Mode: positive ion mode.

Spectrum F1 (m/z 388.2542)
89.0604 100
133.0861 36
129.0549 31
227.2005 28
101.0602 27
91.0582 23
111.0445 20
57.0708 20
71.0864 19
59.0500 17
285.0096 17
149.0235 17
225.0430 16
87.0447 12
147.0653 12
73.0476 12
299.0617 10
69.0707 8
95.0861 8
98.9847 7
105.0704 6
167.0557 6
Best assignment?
Fragments with one fitting formula: 129.0549 C6H9O3+, 111.0445 C6H7O2+, 105.0704 C8H9+, 101.0602 C5H9O2+, 95.0861 C7H11+, 89.0604 C4H9O2+, 87.0447 C4H7O2+, 71.0864 C5H11+, 69.0707 C5H9+, 59.0500 C3H7O+. RT 1633 s.

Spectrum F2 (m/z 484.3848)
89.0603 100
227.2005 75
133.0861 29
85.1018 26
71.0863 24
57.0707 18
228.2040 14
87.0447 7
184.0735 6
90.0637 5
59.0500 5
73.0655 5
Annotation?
Fragments with one fitting formula: 89.0603 C4H9O2+, 87.0447 C4H7O2+, 85.1018 C6H13+, 71.0863 C5H11+, 57.0707 C4H9+. RT 1634 s.

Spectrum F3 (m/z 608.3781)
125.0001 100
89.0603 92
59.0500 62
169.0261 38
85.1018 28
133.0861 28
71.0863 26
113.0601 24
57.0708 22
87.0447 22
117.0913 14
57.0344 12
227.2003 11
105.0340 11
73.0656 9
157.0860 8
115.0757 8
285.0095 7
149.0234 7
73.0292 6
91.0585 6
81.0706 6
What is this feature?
Fragments with one fitting formula: 117.0913 C6H13O2+, 115.0757 C6H11O2+, 113.0601 C6H9O2+, 89.0603 C4H9O2+, 87.0447 C4H7O2+, 85.1018 C6H13+, 81.0706 C6H9+, 73.0656 C4H9O+, 73.0292 C3H5O2+, 71.0863 C5H11+, 59.0500 C3H7O+, 57.0708 C4H9+, 57.0344 C3H5O+. RT 1634 s.

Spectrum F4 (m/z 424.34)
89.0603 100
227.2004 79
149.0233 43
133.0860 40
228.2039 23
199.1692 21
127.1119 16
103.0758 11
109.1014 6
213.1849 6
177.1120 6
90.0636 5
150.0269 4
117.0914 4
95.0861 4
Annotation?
Fragments with one fitting formula: 109.1014 C8H13+, 103.0758 C5H11O2+, 89.0603 C4H9O2+. RT 1634 s.

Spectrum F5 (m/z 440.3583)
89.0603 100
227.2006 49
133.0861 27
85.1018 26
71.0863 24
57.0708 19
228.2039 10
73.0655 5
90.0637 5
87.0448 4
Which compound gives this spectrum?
Fragments with one fitting formula: 89.0603 C4H9O2+, 85.1018 C6H13+, 71.0863 C5H11+, 57.0708 C4H9+. RT 1635 s.

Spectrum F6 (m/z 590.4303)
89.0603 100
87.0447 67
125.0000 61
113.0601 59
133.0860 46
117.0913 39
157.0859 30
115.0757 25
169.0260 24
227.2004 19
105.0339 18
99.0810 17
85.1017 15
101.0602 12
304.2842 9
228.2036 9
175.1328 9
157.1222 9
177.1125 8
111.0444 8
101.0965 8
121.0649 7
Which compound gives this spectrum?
Fragments with one fitting formula: 117.0913 C6H13O2+, 115.0757 C6H11O2+, 113.0601 C6H9O2+, 111.0444 C6H7O2+, 101.0965 C6H13O+, 101.0602 C5H9O2+, 99.0810 C6H11O+, 89.0603 C4H9O2+, 87.0447 C4H7O2+, 85.1017 C6H13+. RT 1635 s.

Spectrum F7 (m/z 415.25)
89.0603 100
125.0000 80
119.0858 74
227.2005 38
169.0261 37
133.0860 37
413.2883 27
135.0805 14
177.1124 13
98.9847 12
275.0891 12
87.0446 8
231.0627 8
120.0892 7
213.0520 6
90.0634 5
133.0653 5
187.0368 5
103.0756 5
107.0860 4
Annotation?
Fragments with one fitting formula: 119.0858 C9H11+, 89.0603 C4H9O2+, 87.0446 C4H7O2+. RT 1636 s.

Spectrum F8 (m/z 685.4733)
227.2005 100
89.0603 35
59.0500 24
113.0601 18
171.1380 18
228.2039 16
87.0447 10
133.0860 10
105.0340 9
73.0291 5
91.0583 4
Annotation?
Fragments with one fitting formula: 113.0601 C6H9O2+, 89.0603 C4H9O2+, 87.0447 C4H7O2+, 59.0500 C3H7O+. RT 1636 s.

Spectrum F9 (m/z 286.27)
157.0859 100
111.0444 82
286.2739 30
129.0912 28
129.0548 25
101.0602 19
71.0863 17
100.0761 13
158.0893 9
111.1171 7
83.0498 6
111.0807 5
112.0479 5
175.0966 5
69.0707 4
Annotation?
Fragments with one fitting formula: 83.0498 C5H7O+, 71.0863 C5H11+. RT 1637 s.

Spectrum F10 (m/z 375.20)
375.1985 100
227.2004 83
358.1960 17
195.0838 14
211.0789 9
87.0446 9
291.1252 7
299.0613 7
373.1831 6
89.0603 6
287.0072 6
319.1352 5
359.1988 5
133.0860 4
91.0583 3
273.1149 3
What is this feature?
Fragments with one fitting formula: 89.0603 C4H9O2+, 87.0446 C4H7O2+. RT 1638 s.

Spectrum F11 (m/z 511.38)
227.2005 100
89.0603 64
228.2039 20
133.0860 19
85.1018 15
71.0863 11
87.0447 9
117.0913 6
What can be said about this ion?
Fragments with one fitting formula: 117.0913 C6H13O2+, 89.0603 C4H9O2+, 87.0447 C4H7O2+, 85.1018 C6H13+, 71.0863 C5H11+. RT 1638 s.

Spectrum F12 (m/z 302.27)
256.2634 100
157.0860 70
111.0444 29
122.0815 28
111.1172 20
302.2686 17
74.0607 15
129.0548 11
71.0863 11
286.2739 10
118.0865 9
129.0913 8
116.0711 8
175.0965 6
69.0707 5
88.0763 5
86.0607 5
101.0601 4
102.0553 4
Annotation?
Fragments with one fitting formula: 129.0913 C7H13O2+, 122.0815 C4H12NO3+, 118.0865 C5H12NO2+, 116.0711 C5H10NO2+, 111.1172 C8H15+, 88.0763 C4H10NO+, 74.0607 C3H8NO+, 71.0863 C5H11+, 69.0707 C5H9+. RT 1638 s.

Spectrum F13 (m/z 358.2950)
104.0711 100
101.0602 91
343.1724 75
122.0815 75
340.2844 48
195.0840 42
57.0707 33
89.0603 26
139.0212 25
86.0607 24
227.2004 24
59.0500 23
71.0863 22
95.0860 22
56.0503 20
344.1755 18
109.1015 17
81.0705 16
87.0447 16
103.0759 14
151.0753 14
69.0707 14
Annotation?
Fragments with one fitting formula: 122.0815 C4H12NO3+, 109.1015 C8H13+, 104.0711 C4H10NO2+, 103.0759 C5H11O2+, 101.0602 C5H9O2+, 95.0860 C7H11+, 89.0603 C4H9O2+, 87.0447 C4H7O2+, 86.0607 C4H8NO+, 81.0705 C6H9+, 71.0863 C5H11+, 69.0707 C5H9+, 59.0500 C3H7O+, 57.0707 C4H9+, 56.0503 C3H6N+. RT 1640 s.

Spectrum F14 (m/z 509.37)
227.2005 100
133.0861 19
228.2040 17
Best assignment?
Not annotated. RT 1644 s.

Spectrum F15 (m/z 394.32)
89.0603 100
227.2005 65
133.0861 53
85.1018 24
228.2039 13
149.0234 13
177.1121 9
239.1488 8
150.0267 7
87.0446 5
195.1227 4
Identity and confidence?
Fragments with one fitting formula: 89.0603 C4H9O2+, 87.0446 C4H7O2+, 85.1018 C6H13+. RT 1644 s.

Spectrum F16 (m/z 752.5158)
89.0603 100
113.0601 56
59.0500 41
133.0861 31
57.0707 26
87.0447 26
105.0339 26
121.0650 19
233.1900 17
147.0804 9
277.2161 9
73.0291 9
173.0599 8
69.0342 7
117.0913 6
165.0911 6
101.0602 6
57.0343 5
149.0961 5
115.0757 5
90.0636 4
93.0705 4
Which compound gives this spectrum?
Fragments with one fitting formula: 121.0650 C8H9O+, 117.0913 C6H13O2+, 113.0601 C6H9O2+, 101.0602 C5H9O2+, 89.0603 C4H9O2+, 87.0447 C4H7O2+, 73.0291 C3H5O2+, 69.0342 C4H5O+, 59.0500 C3H7O+, 57.0707 C4H9+, 57.0343 C3H5O+. RT 1645 s.

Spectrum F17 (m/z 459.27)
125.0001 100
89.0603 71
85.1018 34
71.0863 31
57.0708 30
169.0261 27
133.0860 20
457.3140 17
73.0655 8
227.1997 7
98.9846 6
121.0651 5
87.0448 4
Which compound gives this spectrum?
Fragments with one fitting formula: 89.0603 C4H9O2+, 85.1018 C6H13+, 73.0655 C4H9O+, 71.0863 C5H11+, 57.0708 C4H9+. RT 1646 s.

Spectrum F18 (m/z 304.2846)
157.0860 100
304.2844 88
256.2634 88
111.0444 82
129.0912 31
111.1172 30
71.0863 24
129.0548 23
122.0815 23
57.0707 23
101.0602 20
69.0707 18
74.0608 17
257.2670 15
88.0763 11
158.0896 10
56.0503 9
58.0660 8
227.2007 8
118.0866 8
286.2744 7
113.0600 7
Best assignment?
Fragments with one fitting formula: 122.0815 C4H12NO3+, 118.0866 C5H12NO2+, 101.0602 C5H9O2+, 88.0763 C4H10NO+, 74.0608 C3H8NO+, 71.0863 C5H11+, 69.0707 C5H9+, 58.0660 C3H8N+, 57.0707 C4H9+, 56.0503 C3H6N+. RT 1646 s.

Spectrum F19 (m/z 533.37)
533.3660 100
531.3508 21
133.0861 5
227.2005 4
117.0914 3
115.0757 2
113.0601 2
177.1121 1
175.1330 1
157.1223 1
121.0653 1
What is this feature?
Fragments with one fitting formula: 117.0914 C6H13O2+, 115.0757 C6H11O2+, 113.0601 C6H9O2+. RT 1647 s.

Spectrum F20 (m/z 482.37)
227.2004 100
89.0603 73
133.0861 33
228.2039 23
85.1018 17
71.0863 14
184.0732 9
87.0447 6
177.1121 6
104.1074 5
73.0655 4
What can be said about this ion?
Fragments with one fitting formula: 104.1074 C5H14NO+, 89.0603 C4H9O2+, 87.0447 C4H7O2+, 85.1018 C6H13+, 71.0863 C5H11+. RT 1648 s.

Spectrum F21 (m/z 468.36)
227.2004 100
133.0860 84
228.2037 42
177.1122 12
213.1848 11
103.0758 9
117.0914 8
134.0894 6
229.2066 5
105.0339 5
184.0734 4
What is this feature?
Fragments with one fitting formula: 117.0914 C6H13O2+, 103.0758 C5H11O2+. RT 1649 s.

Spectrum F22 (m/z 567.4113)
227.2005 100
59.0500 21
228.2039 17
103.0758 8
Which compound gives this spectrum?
Fragments with one fitting formula: 103.0758 C5H11O2+, 59.0500 C3H7O+. RT 1650 s.

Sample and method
Organism or sample type: Theonella swinhoei
Mass spectrometer: Q Exactive
Preparation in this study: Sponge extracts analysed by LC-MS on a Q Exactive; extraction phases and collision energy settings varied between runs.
Dataset: Theonella swinhoei (white chemotype)
